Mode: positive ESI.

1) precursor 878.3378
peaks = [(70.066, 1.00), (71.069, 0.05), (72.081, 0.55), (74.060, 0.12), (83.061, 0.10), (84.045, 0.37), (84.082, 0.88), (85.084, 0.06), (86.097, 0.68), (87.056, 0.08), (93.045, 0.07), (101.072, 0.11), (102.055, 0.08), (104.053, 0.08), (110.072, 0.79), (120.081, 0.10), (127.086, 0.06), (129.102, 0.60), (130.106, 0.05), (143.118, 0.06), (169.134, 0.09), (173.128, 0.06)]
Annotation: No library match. No confident formula. By mass alone: 169.134 C9H17N2O+, 143.118 C7H15N2O+, 102.055 C4H8NO2+, 101.072 C4H9N2O+, 93.045 C5H5N2+, 87.056 C3H7N2O+, 86.097 C5H12N+, 84.082 C5H10N+, 84.045 C4H6NO+, 83.061 C4H7N2+, 74.060 C3H8NO+, 72.081 C4H10N+, 70.066 C4H8N+. Possible markers: 86.097 (leucine or isoleucine immonium), 84.082 (lysine or pipecolate immonium), 84.045 (glutamate or glutamine fragment).

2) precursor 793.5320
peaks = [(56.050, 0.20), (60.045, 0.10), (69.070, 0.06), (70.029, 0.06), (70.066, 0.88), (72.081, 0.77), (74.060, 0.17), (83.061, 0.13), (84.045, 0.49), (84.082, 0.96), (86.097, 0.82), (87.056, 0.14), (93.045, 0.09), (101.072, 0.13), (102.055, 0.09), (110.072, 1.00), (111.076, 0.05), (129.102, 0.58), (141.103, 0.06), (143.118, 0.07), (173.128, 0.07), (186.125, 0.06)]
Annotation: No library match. No confident formula. By mass alone: 143.118 C7H15N2O+, 102.055 C4H8NO2+, 101.072 C4H9N2O+, 93.045 C5H5N2+, 87.056 C3H7N2O+, 86.097 C5H12N+, 84.082 C5H10N+, 84.045 C4H6NO+, 83.061 C4H7N2+, 74.060 C3H8NO+, 72.081 C4H10N+, 70.066 C4H8N+, 70.029 C3H4NO+, 69.070 C5H9+, 60.045 C2H6NO+, 56.050 C3H6N+. Possible markers: 86.097 (leucine or isoleucine immonium), 84.082 (lysine or pipecolate immonium), 84.045 (glutamate or glutamine fragment).

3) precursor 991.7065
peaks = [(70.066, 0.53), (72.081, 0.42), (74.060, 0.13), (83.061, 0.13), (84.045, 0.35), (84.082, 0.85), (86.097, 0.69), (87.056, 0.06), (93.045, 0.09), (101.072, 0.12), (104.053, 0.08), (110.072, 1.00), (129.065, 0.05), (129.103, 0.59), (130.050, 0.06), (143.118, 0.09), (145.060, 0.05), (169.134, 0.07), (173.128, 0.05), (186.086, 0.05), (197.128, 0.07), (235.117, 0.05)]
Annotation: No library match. No confident formula. By mass alone: 169.134 C9H17N2O+, 130.050 C5H8NO3+, 129.065 C5H9N2O2+, 101.072 C4H9N2O+, 93.045 C5H5N2+, 87.056 C3H7N2O+, 86.097 C5H12N+, 84.082 C5H10N+, 84.045 C4H6NO+, 74.060 C3H8NO+, 72.081 C4H10N+, 70.066 C4H8N+. Possible markers: 86.097 (leucine or isoleucine immonium), 84.082 (lysine or pipecolate immonium), 84.045 (glutamate or glutamine fragment).

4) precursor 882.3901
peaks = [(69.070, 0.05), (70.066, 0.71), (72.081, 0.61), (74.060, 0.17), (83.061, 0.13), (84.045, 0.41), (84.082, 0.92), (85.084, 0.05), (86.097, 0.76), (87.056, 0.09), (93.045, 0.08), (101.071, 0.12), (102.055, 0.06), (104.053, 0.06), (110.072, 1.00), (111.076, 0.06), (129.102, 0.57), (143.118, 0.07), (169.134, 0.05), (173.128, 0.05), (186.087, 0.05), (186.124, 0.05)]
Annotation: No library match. No confident formula. By mass alone: 169.134 C9H17N2O+, 143.118 C7H15N2O+, 102.055 C4H8NO2+, 101.071 C4H9N2O+, 93.045 C5H5N2+, 87.056 C3H7N2O+, 86.097 C5H12N+, 84.082 C5H10N+, 84.045 C4H6NO+, 83.061 C4H7N2+, 74.060 C3H8NO+, 72.081 C4H10N+, 70.066 C4H8N+. Possible markers: 86.097 (leucine or isoleucine immonium), 84.082 (lysine or pipecolate immonium), 84.045 (glutamate or glutamine fragment).

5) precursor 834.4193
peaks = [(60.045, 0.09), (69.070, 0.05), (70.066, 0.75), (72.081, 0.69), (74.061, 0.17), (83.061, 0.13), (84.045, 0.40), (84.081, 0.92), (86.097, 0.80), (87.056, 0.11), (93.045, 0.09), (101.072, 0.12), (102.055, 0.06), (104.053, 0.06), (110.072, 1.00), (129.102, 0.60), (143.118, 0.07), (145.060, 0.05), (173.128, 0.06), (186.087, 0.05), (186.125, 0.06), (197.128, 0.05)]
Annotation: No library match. No confident formula. By mass alone: 145.060 C5H9N2O3+, 143.118 C7H15N2O+, 102.055 C4H8NO2+, 101.072 C4H9N2O+, 93.045 C5H5N2+, 87.056 C3H7N2O+, 86.097 C5H12N+, 84.081 C5H10N+, 84.045 C4H6NO+, 83.061 C4H7N2+, 74.061 C3H8NO+, 72.081 C4H10N+, 70.066 C4H8N+, 69.070 C5H9+, 60.045 C2H6NO+. Possible markers: 86.097 (leucine or isoleucine immonium), 84.081 (lysine or pipecolate immonium), 84.045 (glutamate or glutamine fragment).

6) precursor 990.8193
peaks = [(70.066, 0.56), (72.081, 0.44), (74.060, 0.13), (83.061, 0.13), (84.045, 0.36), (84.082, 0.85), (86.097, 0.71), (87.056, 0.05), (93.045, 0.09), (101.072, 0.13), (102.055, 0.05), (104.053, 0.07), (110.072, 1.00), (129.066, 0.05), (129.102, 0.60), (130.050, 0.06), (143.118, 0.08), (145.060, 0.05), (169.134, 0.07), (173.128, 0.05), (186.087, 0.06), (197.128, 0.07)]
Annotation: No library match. No confident formula. By mass alone: 169.134 C9H17N2O+, 145.060 C5H9N2O3+, 143.118 C7H15N2O+, 130.050 C5H8NO3+, 129.066 C5H9N2O2+, 102.055 C4H8NO2+, 101.072 C4H9N2O+, 93.045 C5H5N2+, 87.056 C3H7N2O+, 86.097 C5H12N+, 84.082 C5H10N+, 84.045 C4H6NO+, 83.061 C4H7N2+, 74.060 C3H8NO+, 72.081 C4H10N+, 70.066 C4H8N+. Possible markers: 86.097 (leucine or isoleucine immonium), 84.082 (lysine or pipecolate immonium), 84.045 (glutamate or glutamine fragment).

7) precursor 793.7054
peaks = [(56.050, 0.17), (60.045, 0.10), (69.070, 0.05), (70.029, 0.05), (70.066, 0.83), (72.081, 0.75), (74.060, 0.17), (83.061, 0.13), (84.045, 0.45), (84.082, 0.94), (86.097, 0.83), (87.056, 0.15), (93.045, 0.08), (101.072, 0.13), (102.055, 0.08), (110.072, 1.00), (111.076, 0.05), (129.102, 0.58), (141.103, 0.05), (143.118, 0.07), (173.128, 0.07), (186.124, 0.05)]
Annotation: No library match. No confident formula. By mass alone: 143.118 C7H15N2O+, 102.055 C4H8NO2+, 101.072 C4H9N2O+, 93.045 C5H5N2+, 87.056 C3H7N2O+, 86.097 C5H12N+, 84.082 C5H10N+, 84.045 C4H6NO+, 83.061 C4H7N2+, 74.060 C3H8NO+, 72.081 C4H10N+, 70.066 C4H8N+, 70.029 C3H4NO+, 69.070 C5H9+, 60.045 C2H6NO+, 56.050 C3H6N+. Possible markers: 86.097 (leucine or isoleucine immonium), 84.082 (lysine or pipecolate immonium), 84.045 (glutamate or glutamine fragment).

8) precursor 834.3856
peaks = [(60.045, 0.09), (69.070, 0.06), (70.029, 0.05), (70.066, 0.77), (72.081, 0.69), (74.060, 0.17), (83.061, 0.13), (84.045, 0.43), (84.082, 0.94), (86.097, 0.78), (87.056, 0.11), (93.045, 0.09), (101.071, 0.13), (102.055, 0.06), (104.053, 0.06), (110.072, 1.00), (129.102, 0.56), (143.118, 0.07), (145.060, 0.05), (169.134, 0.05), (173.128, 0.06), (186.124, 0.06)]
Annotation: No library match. No confident formula. By mass alone: 143.118 C7H15N2O+, 102.055 C4H8NO2+, 101.071 C4H9N2O+, 93.045 C5H5N2+, 87.056 C3H7N2O+, 86.097 C5H12N+, 84.082 C5H10N+, 84.045 C4H6NO+, 74.060 C3H8NO+, 72.081 C4H10N+, 70.066 C4H8N+, 69.070 C5H9+, 60.045 C2H6NO+. Possible markers: 86.097 (leucine or isoleucine immonium), 84.082 (lysine or pipecolate immonium), 84.045 (glutamate or glutamine fragment).

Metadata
Study organism: Rattus norvegicus
MS platform: Thermo Q Exactive HF-X Orbitrap
This injection: method: positive ion mode, reversed phase HSS T3; material: Rat H9C2 cell line; chromatography: Reversed phase; ACQUITY UPLC HSS T3 (100 x 2.1mm,1.8um)
Dataset: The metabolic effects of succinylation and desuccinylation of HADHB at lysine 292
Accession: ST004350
